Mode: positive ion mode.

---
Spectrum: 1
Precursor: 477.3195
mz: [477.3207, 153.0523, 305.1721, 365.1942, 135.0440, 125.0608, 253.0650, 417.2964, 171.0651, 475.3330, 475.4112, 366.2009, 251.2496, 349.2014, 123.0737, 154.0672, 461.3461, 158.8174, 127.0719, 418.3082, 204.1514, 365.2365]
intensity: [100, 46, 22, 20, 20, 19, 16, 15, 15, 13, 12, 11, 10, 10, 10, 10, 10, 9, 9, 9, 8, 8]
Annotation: Tentative composition C28H45O6+. A better scan would help confirm this. tR 7.7 min.

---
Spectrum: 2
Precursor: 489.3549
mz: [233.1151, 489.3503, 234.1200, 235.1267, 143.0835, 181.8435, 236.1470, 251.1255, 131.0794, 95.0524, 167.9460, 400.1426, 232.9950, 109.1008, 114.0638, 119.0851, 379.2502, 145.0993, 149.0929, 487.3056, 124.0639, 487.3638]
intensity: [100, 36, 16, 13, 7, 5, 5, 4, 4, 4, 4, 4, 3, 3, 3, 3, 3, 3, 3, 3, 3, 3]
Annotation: Tentative composition C30H49O5+. A better scan would help confirm this. tR 7.8 min.

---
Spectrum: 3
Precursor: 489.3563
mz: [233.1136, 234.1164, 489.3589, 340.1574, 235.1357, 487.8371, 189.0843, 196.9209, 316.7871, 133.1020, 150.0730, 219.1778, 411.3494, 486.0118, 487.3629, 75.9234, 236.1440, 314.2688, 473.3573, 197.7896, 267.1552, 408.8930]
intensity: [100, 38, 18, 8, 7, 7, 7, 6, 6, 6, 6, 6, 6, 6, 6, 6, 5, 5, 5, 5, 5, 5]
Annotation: Tentative composition C30H49O5+. A better scan would help confirm this. Some main peaks are unassigned, so the spectrum may be mixed. tR 7.9 min.

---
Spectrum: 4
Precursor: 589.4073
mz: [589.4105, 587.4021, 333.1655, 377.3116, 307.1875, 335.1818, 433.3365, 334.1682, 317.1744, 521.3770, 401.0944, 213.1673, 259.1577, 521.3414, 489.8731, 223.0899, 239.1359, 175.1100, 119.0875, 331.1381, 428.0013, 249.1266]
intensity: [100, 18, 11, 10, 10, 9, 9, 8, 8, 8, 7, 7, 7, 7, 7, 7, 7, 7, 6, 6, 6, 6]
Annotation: Tentative composition C35H57O7+. A better scan would help confirm this. tR 7.9 min.

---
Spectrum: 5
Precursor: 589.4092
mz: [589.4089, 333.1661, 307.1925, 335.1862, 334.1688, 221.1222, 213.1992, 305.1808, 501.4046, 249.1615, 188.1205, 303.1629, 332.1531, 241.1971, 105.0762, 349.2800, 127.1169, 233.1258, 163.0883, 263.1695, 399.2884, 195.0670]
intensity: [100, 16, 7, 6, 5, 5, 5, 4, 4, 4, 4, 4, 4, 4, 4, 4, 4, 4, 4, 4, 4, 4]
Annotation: Tentative composition C35H57O7+. A better scan would help confirm this. tR 7.9 min.

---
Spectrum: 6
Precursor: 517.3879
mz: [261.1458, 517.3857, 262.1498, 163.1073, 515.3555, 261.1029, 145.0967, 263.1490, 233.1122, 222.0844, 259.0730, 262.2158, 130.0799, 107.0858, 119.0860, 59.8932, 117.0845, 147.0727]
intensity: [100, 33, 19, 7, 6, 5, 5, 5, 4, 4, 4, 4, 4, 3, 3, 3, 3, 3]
label: ["C14H22NaO3+", "precursor", null, null, null, null, null, null, null, null, null, null, null, null, null, null, null, null]
Annotation: C30H54NaO5+; most likely C30H54O5 as [M+Na]+. No structure assigned. A better scan would help confirm this. tR 7.9 min.

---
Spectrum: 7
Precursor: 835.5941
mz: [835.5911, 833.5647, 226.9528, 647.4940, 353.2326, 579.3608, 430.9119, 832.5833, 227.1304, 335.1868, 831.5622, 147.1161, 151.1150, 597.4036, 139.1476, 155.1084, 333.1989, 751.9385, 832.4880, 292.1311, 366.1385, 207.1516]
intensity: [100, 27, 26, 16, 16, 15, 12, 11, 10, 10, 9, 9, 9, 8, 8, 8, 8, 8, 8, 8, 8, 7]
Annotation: Small ions: 147.1161 C11H15+, 139.1476 C10H19+. tR 7.9 min.

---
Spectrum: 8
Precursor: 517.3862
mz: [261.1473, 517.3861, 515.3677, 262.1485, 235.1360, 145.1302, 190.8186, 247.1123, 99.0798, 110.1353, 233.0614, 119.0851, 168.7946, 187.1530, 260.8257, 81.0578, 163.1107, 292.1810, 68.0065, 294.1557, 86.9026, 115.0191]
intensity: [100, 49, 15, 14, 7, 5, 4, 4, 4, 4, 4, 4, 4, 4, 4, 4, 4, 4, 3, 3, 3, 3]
label: [null, "precursor", null, null, null, null, null, null, "C6H11O+", null, null, null, null, null, null, null, null, null, null, null, null, null]
Annotation: C30H54NaO5+; most likely C30H54O5 as [M+Na]+. No structure assigned. A better scan would help confirm this. tR 8.0 min.

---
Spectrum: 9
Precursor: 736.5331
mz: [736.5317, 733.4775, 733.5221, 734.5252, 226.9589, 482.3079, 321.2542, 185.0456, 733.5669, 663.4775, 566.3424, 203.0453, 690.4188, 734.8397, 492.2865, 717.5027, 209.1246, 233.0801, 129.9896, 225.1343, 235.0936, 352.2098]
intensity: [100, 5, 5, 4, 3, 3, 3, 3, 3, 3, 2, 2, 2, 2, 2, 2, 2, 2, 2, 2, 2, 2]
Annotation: Tentative composition C40H75NNaO9+. This ion alone may not settle the call. tR 8.1 min.

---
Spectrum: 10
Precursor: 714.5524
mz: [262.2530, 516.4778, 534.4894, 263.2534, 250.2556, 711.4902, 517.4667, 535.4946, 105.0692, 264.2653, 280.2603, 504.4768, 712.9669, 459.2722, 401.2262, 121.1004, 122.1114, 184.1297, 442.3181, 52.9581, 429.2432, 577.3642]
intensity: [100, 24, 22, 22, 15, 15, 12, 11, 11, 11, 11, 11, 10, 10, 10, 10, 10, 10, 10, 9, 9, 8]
label: ["C18H32N+", "C34H62NO2+ loss of C6H14O7", "C34H64NO3+ loss of C6H12O6", null, null, null, null, null, "C8H9+", null, null, "C33H62NO2+", null, null, null, "C9H13+", null, null, "C24H44NO6+", null, null, null]
Annotation: Likely the lipid HexCer 34:2;O3 (C40H75NO9, [M+H]+). tR 8.1 min.

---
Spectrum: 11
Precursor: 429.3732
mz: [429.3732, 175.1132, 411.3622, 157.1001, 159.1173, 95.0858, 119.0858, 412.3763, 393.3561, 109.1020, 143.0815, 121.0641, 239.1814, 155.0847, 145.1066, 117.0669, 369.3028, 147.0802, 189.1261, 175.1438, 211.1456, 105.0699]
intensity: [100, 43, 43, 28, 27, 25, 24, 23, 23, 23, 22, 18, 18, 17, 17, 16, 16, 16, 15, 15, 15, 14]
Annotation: Ion formula C29H49O2+; adduct and structure open. tR 8.1 min.

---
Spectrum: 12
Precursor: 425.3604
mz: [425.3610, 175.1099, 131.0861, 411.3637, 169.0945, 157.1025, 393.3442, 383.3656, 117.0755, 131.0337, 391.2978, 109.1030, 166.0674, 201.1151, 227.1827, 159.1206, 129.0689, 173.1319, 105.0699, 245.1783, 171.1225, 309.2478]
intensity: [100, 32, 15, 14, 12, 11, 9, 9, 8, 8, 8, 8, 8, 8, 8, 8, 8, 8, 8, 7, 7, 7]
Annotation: Small ions: 173.1319 C13H17+, 131.0861 C10H11+, 105.0699 C8H9+. tR 8.1 min.

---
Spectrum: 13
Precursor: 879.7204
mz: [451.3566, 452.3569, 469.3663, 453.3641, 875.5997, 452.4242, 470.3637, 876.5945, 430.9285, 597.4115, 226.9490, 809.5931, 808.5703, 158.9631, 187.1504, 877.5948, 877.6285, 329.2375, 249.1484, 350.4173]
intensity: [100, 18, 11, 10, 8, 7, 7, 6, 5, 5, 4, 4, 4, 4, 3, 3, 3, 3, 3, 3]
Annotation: Tentative composition C58H96NaO4+. A better scan would help confirm this. tR 8.1 min.

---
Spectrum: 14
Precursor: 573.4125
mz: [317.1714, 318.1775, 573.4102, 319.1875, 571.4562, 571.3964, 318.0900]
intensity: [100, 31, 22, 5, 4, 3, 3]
label: ["C17H26NaO4+", null, "precursor", "C17H28NaO4+", null, null, null]
Annotation: C33H58NaO6+; most likely C33H58O6 as [M+Na]+. No structure assigned. tR 8.1 min.

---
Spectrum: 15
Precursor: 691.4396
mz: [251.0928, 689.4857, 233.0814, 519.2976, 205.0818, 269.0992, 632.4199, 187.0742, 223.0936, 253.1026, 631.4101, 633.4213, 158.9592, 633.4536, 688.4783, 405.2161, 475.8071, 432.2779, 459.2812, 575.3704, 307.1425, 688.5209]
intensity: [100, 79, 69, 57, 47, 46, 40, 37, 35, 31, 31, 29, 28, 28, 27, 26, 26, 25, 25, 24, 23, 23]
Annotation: Unassigned. tR 8.1 min.

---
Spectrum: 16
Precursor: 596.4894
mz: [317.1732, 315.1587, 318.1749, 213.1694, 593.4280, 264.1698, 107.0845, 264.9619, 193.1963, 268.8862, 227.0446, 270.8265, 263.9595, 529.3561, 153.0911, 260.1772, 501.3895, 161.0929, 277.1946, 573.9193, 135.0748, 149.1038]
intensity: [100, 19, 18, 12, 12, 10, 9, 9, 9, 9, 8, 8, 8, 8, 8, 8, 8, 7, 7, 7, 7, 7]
label: ["C19H25O4+", null, null, null, null, null, "C8H11+", null, null, null, null, null, null, null, "C9H13O2+", null, null, null, "C21H25+", null, null, null]
Annotation: Tentative composition C35H66NO6+. tR 8.2 min.

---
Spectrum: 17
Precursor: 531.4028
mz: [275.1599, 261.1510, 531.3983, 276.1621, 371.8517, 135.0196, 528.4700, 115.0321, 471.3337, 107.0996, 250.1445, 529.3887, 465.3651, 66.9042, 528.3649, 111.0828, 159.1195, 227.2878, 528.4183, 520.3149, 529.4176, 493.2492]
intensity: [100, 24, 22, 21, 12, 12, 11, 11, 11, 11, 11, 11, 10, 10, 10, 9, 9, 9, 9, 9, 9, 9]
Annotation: Ion formula C33H55O5+; adduct and structure open. A better scan would help confirm this. Some main peaks are unassigned, so the spectrum may be mixed. tR 8.2 min.

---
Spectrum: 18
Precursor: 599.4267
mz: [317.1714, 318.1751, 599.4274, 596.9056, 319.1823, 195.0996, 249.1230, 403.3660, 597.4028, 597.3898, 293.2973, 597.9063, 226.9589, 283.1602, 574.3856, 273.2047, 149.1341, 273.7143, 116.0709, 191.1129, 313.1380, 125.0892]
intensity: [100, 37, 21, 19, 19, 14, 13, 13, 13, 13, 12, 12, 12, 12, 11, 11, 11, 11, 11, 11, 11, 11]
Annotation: Tentative composition C35H60NaO6+. A better scan would help confirm this. Some main peaks are unassigned, so the spectrum may be mixed. tR 8.2 min.

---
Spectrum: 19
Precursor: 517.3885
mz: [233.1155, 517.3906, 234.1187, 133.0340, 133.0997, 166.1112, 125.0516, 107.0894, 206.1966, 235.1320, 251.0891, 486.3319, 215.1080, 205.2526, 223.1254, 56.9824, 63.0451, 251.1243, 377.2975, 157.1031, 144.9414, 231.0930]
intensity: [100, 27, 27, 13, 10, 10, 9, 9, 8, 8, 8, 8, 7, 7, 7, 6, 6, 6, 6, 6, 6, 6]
label: ["C12H18NaO3+", "precursor", null, null, null, null, null, null, null, "C14H19O3+", "C11H16NaO5+", null, "C14H15O2+", null, null, null, null, "C12H20NaO4+", null, null, null, null]
Annotation: C30H54NaO5+; most likely C30H54O5 as [M+Na]+. No structure assigned. A better scan would help confirm this. tR 8.3 min.

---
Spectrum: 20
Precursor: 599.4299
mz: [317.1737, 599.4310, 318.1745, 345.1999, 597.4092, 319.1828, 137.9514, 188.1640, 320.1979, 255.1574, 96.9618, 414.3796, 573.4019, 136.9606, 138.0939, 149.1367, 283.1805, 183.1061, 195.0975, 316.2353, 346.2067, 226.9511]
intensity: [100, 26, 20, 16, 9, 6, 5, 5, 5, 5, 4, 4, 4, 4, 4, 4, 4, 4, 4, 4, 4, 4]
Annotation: Tentative composition C35H60NaO6+. tR 8.3 min.

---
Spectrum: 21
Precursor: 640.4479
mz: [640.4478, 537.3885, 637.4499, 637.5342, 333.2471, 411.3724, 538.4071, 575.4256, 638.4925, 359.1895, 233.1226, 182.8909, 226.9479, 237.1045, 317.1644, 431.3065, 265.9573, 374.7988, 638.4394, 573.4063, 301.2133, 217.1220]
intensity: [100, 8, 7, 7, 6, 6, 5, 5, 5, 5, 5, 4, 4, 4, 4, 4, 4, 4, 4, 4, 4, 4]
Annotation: Tentative composition C37H64NNaO4P+. A better scan would help confirm this. tR 8.3 min.

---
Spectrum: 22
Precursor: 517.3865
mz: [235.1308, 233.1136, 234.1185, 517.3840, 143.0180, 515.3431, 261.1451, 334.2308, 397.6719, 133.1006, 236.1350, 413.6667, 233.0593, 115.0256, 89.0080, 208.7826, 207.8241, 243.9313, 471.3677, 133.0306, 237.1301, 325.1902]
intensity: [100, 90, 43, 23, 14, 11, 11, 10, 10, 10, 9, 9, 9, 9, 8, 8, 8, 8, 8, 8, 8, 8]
label: ["C12H20NaO3+", "C12H18NaO3+", null, "precursor", null, null, "C14H22NaO3+", null, null, "C10H13+", null, null, null, null, null, null, null, null, null, null, null, null]
Annotation: C30H54NaO5+; most likely C30H54O5 as [M+Na]+. No structure assigned. A better scan would help confirm this. tR 8.3 min.

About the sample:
Source given for the study: Homo sapiens
Acquired on: maXis
Study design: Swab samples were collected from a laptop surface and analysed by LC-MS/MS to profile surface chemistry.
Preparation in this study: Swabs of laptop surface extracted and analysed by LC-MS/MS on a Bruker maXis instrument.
Material: laptop surface swab
Setting: laptop surface
Project: laptop v3
